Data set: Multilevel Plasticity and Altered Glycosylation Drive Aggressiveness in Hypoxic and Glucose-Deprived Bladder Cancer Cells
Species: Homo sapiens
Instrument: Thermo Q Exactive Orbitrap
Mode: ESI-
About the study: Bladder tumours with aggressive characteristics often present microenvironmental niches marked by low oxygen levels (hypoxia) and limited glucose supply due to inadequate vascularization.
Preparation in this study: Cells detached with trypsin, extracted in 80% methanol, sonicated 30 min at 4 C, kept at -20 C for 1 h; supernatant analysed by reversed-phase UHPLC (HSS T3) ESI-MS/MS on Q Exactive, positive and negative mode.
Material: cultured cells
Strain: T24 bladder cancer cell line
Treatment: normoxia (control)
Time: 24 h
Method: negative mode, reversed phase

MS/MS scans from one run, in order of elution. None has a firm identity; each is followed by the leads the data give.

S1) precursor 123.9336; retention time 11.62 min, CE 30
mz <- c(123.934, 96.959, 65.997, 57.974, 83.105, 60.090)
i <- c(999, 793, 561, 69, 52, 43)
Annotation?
Reads as inorganic or metal-containing ion. The spectrum may be mixed.

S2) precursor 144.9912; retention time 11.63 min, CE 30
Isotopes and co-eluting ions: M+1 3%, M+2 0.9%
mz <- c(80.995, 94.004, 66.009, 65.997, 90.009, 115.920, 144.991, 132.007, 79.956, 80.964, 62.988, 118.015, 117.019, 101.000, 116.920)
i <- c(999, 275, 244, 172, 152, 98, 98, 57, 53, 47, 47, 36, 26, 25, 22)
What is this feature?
Reads as inorganic or metal-containing ion. A better scan would help confirm this.

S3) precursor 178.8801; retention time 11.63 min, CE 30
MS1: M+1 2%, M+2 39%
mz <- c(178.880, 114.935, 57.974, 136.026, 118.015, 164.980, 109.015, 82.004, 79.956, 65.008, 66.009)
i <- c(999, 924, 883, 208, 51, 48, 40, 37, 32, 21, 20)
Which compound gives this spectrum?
Reads as inorganic or metal-containing ion.

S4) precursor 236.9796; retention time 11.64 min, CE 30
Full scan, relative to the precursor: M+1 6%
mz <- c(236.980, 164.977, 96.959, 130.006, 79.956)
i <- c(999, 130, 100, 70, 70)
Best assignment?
Reads as inorganic or metal-containing ion.

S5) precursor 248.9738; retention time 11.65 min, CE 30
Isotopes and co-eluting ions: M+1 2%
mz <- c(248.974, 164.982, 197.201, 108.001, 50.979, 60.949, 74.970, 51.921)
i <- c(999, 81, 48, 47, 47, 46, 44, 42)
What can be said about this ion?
Reads as inorganic or metal-containing ion.

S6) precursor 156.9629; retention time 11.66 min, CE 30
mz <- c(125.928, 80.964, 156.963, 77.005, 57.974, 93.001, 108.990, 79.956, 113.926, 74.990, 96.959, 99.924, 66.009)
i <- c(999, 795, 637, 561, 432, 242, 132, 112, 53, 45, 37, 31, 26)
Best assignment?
Reads as inorganic or metal-containing ion.

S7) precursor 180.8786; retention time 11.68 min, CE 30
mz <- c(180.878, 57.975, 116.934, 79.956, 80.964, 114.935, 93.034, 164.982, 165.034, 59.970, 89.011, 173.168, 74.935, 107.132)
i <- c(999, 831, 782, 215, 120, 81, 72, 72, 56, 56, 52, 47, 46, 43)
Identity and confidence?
Reads as inorganic or metal-containing ion.

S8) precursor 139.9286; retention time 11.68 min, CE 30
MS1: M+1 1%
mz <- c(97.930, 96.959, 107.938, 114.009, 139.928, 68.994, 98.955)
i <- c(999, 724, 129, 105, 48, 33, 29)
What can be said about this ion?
Reads as inorganic or metal-containing ion.

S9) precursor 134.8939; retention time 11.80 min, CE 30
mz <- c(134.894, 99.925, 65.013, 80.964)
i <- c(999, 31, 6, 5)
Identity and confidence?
Reads as inorganic or metal-containing ion. A better scan would help confirm this.

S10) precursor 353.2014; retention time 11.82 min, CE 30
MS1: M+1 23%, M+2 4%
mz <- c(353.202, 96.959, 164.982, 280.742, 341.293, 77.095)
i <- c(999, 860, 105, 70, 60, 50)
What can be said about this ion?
Candidate ion formulas, none certain: C16H33O6S- (47% of fragment height). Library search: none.

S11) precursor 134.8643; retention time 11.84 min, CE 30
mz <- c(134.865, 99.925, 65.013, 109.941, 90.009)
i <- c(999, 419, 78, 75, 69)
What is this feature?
Reads as inorganic or metal-containing ion. The spectrum may be mixed.

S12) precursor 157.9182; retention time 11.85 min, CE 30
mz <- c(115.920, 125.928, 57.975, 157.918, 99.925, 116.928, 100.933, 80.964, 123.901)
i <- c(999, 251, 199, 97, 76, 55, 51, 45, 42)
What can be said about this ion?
Reads as inorganic or metal-containing ion. The spectrum may be mixed.

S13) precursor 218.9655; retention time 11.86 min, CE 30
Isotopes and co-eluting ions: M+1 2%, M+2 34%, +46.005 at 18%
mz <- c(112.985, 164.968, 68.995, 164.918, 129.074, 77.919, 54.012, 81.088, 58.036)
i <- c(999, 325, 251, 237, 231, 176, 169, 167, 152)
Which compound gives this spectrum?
Reads as inorganic or metal-containing ion.

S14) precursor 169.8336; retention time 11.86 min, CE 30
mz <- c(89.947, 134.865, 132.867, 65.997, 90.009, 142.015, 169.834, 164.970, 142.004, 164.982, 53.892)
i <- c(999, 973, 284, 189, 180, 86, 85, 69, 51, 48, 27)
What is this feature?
Reads as inorganic or metal-containing ion. The spectrum may be mixed.

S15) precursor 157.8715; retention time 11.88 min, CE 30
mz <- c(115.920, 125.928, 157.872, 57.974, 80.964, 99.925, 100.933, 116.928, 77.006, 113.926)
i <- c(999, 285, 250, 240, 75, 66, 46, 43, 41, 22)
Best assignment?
Reads as inorganic or metal-containing ion. The spectrum may be mixed.

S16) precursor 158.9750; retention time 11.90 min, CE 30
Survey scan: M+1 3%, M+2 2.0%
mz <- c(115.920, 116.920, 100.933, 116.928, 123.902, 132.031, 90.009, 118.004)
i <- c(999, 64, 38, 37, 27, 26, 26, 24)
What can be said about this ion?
Reads as inorganic or metal-containing ion.
